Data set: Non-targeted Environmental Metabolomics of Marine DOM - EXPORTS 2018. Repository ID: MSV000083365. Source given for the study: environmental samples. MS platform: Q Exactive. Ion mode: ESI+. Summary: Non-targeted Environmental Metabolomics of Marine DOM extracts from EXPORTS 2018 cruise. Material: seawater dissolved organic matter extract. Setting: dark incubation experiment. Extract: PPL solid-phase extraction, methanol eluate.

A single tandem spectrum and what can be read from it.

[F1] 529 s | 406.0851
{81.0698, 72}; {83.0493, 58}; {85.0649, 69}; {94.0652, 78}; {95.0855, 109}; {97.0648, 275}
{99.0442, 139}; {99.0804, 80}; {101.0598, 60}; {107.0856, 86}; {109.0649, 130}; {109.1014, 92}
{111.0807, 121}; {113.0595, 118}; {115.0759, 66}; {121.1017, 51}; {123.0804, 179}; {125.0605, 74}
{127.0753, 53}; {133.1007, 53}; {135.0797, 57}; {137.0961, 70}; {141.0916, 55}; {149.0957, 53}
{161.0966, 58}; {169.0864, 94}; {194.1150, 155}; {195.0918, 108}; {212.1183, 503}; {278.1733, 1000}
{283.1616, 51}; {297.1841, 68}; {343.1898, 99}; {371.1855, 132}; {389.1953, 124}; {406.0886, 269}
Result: Fragments with one fitting formula: 169.0864 C9H13O3+, 149.0957 C10H13O+, 141.0916 C8H13O2+, 137.0961 C9H13O+, 127.0753 C7H11O2+, 121.1017 C9H13+, 115.0759 C6H11O2+, 113.0595 C6H9O2+, 111.0807 C7H11O+, 109.1014 C8H13+, 109.0649 C7H9O+, 107.0856 C8H11+, 101.0598 C5H9O2+, 99.0804 C6H11O+, 99.0442 C5H7O2+, 97.0648 C6H9O+, 95.0855 C7H11+, 94.0652 C6H8N+, 85.0649 C5H9O+, 83.0493 C5H7O+, 81.0698 C6H9+.
